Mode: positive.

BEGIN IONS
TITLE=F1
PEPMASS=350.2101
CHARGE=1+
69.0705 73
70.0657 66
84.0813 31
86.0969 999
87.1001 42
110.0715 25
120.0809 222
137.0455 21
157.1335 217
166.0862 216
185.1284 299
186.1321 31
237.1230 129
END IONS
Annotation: Small ions: 120.0809 C8H10N+, 86.0969 C5H12N+, 70.0657 C4H8N+, 69.0705 C5H9+. Possible markers: 120.0809 (phenylalanine immonium), 86.0969 (leucine or isoleucine immonium). Ranked ion formulas (unconfirmed): C16H33NO5P+ (54% of fragment height). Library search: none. Elutes at 2.3 min.

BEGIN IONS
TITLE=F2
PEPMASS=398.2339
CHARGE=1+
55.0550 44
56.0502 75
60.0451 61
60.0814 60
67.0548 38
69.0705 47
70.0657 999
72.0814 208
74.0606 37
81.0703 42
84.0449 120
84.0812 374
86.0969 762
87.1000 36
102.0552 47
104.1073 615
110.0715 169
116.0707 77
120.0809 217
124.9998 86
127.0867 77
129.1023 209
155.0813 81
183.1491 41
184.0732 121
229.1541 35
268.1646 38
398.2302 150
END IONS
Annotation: Small ions: 127.0867 C6H11N2O+, 120.0809 C8H10N+, 116.0707 C5H10NO2+, 110.0715 C5H8N3+, 104.1073 C5H14NO+, 86.0969 C5H12N+, 84.0812 C5H10N+, 84.0449 C4H6NO+, 72.0814 C4H10N+, 70.0657 C4H8N+, 60.0814 C3H10N+, 60.0451 C2H6NO+, 56.0502 C3H6N+. Possible markers: 120.0809 (phenylalanine immonium), 110.0715 (histidine immonium), 104.1073 (choline). Formula: undetermined. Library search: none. Elutes at 2.4 min.

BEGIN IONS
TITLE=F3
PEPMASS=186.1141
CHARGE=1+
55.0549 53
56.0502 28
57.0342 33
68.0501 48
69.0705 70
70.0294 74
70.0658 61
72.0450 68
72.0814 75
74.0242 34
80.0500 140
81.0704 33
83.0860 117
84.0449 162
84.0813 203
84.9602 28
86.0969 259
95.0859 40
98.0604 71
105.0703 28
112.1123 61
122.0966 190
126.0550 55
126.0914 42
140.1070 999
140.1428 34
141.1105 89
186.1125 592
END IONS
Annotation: Small ions: 122.0966 C8H12N+, 112.1123 C7H14N+, 98.0604 C5H8NO+, 86.0969 C5H12N+, 84.0813 C5H10N+, 84.0449 C4H6NO+, 83.0860 C6H11+, 80.0500 C5H6N+, 72.0814 C4H10N+, 72.0450 C3H6NO+, 70.0658 C4H8N+, 70.0294 C3H4NO+, 69.0705 C5H9+, 55.0549 C4H7+. Possible markers: 86.0969 (leucine or isoleucine immonium), 84.0813 (lysine or pipecolate immonium), 84.0449 (glutamate or glutamine fragment). Formula: undetermined. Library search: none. Elutes at 2.3 min.

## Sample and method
Species: Mus musculus
Acquired on: Q Exactive Plus
Study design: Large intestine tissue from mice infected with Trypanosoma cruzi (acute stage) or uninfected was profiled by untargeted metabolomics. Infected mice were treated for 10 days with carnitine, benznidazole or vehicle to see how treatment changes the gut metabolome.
Material: large intestine tissue
Time: 10 days of treatment
Treatment: carnitine
Health: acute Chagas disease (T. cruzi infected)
Intestine segment position: C
Study: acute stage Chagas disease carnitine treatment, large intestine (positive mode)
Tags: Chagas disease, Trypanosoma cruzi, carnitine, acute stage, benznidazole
